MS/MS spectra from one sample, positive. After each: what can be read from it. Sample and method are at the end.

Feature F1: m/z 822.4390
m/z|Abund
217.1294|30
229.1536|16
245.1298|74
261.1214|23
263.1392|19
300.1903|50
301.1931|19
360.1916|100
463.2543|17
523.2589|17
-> C42H60N7O10+; most likely C42H59N7O10 as [M+H]+. No structure assigned. Observed at 4.2 min.
Chance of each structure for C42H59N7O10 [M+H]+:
  CC(C)CC(NC(=O)C(N)CO)C(=O)NC(C(=O)NC(Cc1ccc(O)cc1)C(=O)N1CCCC1C(=O)NC(Cc1ccccc1)C(=O)N1CCCC1C(=O)O)C(C)C (in silico), p=0.11
  CCC(C)C(NC(=O)C(N)CO)C(=O)NC(C(=O)NC(Cc1ccc(O)cc1)C(=O)N1CCCC1C(=O)NC(Cc1ccccc1)C(=O)N1CCCC1C(=O)O)C(C)C (in silico), p=0.04
  not listed, p=0.85
Fragment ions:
  229.1536: C11H21N2O3+
  245.1298: C19H17+
  261.1214: C14H17N2O3+

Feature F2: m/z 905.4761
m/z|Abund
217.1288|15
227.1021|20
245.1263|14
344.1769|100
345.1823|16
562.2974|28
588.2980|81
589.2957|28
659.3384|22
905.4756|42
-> Tentatively CC(NC(=O)C(NC(=O)C(N)Cc1ccccc1)C(C)C)C(=O)N1CCCC1C(=O)NC(Cc1ccccc1)C(=O)N1CCCC1C(=O)NC(CCC(=O)O)C(=O)NC(C(=O)O)C(C)C or a related isomer (C46H64N8O11, [M+H]+). Observed at 4.3 min.
Chance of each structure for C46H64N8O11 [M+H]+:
  CC(NC(=O)C(NC(=O)C(N)Cc1ccccc1)C(C)C)C(=O)N1CCCC1C(=O)NC(Cc1ccccc1)C(=O)N1CCCC1C(=O)NC(CCC(=O)O)C(=O)NC(C(=O)O)C(C)C, p=0.64
  not listed, p=0.36
Fragment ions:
  217.1288: C8H17N4O3+
  245.1263: C14H17N2O2+
  905.4756: C46H65N8O11+ precursor

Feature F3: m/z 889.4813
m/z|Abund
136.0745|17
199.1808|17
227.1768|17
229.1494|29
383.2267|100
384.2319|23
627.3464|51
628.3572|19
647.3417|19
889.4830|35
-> Tentatively CCC(C)C(NC(=O)C1CCCN1C(=O)CNC(=O)C1CCCN1C(=O)C(Cc1ccccc1)NC(=O)C1CCCN1C(=O)C(Cc1ccc(O)cc1)NC(=O)C(N)C(C)C)C(=O)O or a related isomer (C46H64N8O10, [M+H]+). This scan alone may not settle the call. Observed at 4.3 min.
Chance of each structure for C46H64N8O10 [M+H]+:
  CCC(C)C(NC(=O)C1CCCN1C(=O)CNC(=O)C1CCCN1C(=O)C(Cc1ccccc1)NC(=O)C1CCCN1C(=O)C(Cc1ccc(O)cc1)NC(=O)C(N)C(C)C)C(=O)O, p=0.34
  not listed, p=0.66
Fragment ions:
  136.0745: C8H10NO+
  199.1808: C11H23N2O+
  227.1768: C17H23+
  889.4830: C46H65N8O10+ precursor

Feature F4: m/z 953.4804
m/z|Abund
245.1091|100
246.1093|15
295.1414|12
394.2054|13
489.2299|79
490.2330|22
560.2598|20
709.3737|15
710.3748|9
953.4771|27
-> Tentative composition C50H65N8O11+. Observed at 4.3 min.
Chance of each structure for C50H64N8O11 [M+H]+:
  CC(NC(=O)C(NC(=O)C(Cc1ccccc1)NC(=O)C(N)Cc1ccccc1)C(C)C)C(=O)N1CCCC1C(=O)NC(Cc1ccccc1)C(=O)N1CCCC1C(=O)NC(CCC(=O)O)C(=O)O (in silico), p=0.12
  not listed, p=0.88

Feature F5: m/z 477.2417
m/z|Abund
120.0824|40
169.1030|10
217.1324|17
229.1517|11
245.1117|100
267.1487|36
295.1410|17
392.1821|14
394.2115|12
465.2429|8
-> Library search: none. Ranked ion formulas (unconfirmed): C22H41N2O5S2+ 0.09. Observed at 4.4 min.

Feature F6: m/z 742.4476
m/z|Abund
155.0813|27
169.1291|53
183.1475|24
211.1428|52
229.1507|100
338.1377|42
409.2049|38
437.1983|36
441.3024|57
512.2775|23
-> Tentatively CCC(C)C(NC(=O)C(NC(=O)C1CCCN1C(=O)C(Cc1ccccc1)NC(=O)C1CCCN1C(=O)CN)C(C)CC)C(=O)NC(C(=O)O)C(C)C or a related isomer (C38H59N7O8, [M+H]+). Likely class: Polypeptides. This scan alone may not settle the call. Observed at 4.5 min.
Chance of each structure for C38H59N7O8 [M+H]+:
  CCC(C)C(NC(=O)C(NC(=O)C1CCCN1C(=O)C(Cc1ccccc1)NC(=O)C1CCCN1C(=O)CN)C(C)CC)C(=O)NC(C(=O)O)C(C)C, p=0.34
  CCC(C)C(NC(=O)C1CCCN1C(=O)C(Cc1ccccc1)NC(=O)C1CCCN1C(=O)CN)C(=O)NC(CC(C)C)C(=O)NC(C(=O)O)C(C)C, p=0.10
  not listed, p=0.56
Fragment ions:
  155.0813: C7H11N2O2+
  183.1475: C10H19N2O+
  211.1428: C11H19N2O2+
  437.1983: C20H29N4O7+
  512.2775: C22H38N7O7+

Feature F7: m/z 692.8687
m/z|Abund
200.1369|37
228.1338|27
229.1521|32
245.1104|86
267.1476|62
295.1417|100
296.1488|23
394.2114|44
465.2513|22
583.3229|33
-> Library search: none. No formula scored well. Observed at 4.6 min.

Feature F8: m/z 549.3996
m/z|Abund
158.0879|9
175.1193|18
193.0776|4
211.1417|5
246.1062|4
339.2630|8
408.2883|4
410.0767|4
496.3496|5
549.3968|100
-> Tentatively Arg-UDCA, CC(CCC(=O)NC(CCCNC(=N)N)C(=O)O)C1CCC2C3C(O)CC4CC(O)CCC4(C)C3CCC12C or a related isomer (C30H52N4O5, [M+H]+). Observed at 5.1 min.
Chance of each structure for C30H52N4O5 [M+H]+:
  Arg-UDCA, CC(CCC(=O)NC(CCCNC(=N)N)C(=O)O)C1CCC2C3C(O)CC4CC(O)CCC4(C)C3CCC12C, p=0.20
  Arg-DCA, CC(CCC(=O)NC(CCCNC(=N)N)C(=O)O)C1CCC2C3CCC4CC(O)CCC4(C)C3CC(O)C12C, p=0.06
  not listed, p=0.74
Fragment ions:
  211.1417: C11H19N2O2+
  246.1062: C9H16N3O5+
  408.2883: C27H38NO2+ (C3H15N3O3 lost)
  496.3496: C30H46N3O3+ (2 H2O + NH3 lost)
  549.3968: C30H53N4O5+ precursor

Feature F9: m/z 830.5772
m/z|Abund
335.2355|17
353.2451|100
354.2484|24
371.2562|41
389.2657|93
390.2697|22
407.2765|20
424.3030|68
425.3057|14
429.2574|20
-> [2M+NH4]+ of C24H38O5; best candidate, uncertain: 3-alpha-7-beta-12-keto, CC(CCC(=O)O)C1CCC2C3C(O)CC4CC(O)CCC4(C)C3CC(=O)C12C. Another ion of the same compound would help confirm this. Observed at 5.1 min.
Fragment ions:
  335.2355: C24H31O+
  353.2451: C24H33O2+
  371.2562: C24H35O3+
  389.2657: C24H37O4+
  407.2765: C24H39O5+
  424.3030: C24H42NO5+

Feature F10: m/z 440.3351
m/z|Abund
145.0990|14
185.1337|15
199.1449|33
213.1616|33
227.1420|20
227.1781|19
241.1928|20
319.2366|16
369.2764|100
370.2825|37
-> [M+NH4]+ of C25H42O5; probably Cholic Acid, Methyl Ester, COC(=O)CCC(C)C1CCC2C3C(O)CC4CC(O)CCC4(C)C3CC(O)C12C or a near isomer. Observed at 6.2 min.
Chance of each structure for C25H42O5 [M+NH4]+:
  Cholic Acid, Methyl Ester, COC(=O)CCC(C)C1CCC2C3C(O)CC4CC(O)CCC4(C)C3CC(O)C12C, p=0.09
  COC(=O)CCC(C)C1CC(O)C2C3C(O)CC4CC(O)CCC4(C)C3CCC12C, p=0.06
  not listed, p=0.85
Fragment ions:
  145.0990: C11H13+
  199.1449: C15H19+
  213.1616: C16H21+
  227.1420: C16H19O+
  227.1781: C17H23+
  241.1928: C18H25+ (C7H21NO5 lost)
  369.2764: C25H37O2+ (H9NO3 lost)

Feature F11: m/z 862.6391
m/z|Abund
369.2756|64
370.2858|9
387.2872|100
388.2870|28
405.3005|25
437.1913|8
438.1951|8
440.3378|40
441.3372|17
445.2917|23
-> Tentative composition C50H88NO10+. Another ion of the same compound would help confirm this. Observed at 6.2 min.
Fragment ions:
  369.2756: C25H37O2+
  387.2872: C25H39O3+
  437.1913: C26H29O6+
  440.3378: C25H46NO5+
  445.2917: C27H41O5+

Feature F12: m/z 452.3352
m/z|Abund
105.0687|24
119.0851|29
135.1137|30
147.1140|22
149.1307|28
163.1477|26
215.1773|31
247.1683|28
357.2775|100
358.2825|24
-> Tentatively CC(=O)OC1CCC2(C)C(CCC3C2CC(O)C2(C)C(C(C)CCC(=O)O)CCC32)C1 or a related isomer (C26H42O5, [M+NH4]+). Observed at 6.3 min.
Chance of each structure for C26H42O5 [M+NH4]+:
  CC(=O)OC1CC2CC(O)CCC2(C)C2CCC3(C)C(C(C)CCC(=O)O)CCC3C12, p=0.11
  CC(=O)OC1CCC2(C)C(CCC3C2CC(O)C2(C)C(C(C)CCC(=O)O)CCC32)C1, p=0.10
  CC(=O)OC1CCC2(C)C(C1)CC(O)C1C2CCC2(C)C(C(C)CCC(=O)O)CCC12, p=0.09
  CC(=O)OC1CC2C(CCC3CC(O)CCC32C)C2CCC(C(C)CCC(=O)O)C12C, p=0.05
  not listed, p=0.65
Fragment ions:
  105.0687: C8H9+
  119.0851: C9H11+
  149.1307: C11H17+
  163.1477: C12H19+
  215.1773: C16H23+
  247.1683: C16H23O2+
  357.2775: C24H37O2+ (C2H9NO3 lost)

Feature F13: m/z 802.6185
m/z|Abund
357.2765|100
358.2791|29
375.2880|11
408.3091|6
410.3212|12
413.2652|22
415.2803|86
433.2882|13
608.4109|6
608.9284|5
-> Tentative composition C48H84NO8+. Another ion of the same compound would help confirm this. Observed at 6.3 min.
Fragment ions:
  357.2765: C24H37O2+
  375.2880: C24H39O3+
  408.3091: C24H42NO4+
  410.3212: C24H44NO4+
  413.2652: C26H37O4+
  415.2803: C26H39O4+
  608.4109: C34H58NO8+ (C14H26 lost)

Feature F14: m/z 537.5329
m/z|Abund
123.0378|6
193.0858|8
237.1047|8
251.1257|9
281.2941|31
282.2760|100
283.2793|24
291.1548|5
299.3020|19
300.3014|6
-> C34H69N2O2+; most likely C34H68N2O2 as [M+H]+. No structure assigned. This scan alone may not settle the call. Observed at 10.4 min.
Chance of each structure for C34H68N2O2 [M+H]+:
  N-[2-(hexadecanoylamino)ethyl]hexadecanamide, CCCCCCCCCCCCCCCC(=O)NCCNC(=O)CCCCCCCCCCCCCCC, p=0.25
  2-hexyl-N-[2-(2-hexyldecanoylamino)ethyl]decanamide, CCCCCCCCC(CCCCCC)C(=O)NCCNC(=O)C(CCCCCC)CCCCCCCC, p=0.03
  not listed, p=0.72
Fragment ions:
  281.2941: C18H37N2+
  282.2760: C18H36NO+
  299.3020: C18H39N2O+

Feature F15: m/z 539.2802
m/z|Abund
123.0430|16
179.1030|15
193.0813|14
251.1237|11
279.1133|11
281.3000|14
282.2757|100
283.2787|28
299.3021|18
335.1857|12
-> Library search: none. No formula scored well. Observed at 10.7 min.

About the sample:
Organism: Mus musculus
Acquired on: maXis
Preparation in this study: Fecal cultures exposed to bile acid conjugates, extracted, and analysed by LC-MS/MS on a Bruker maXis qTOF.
This injection: treatment: Phe-conjugated bile acid; method: LC-MS maXis; dose: 25 uM; material: fecal culture
Study: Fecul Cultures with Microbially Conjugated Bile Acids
Tags: Bile acid
Repository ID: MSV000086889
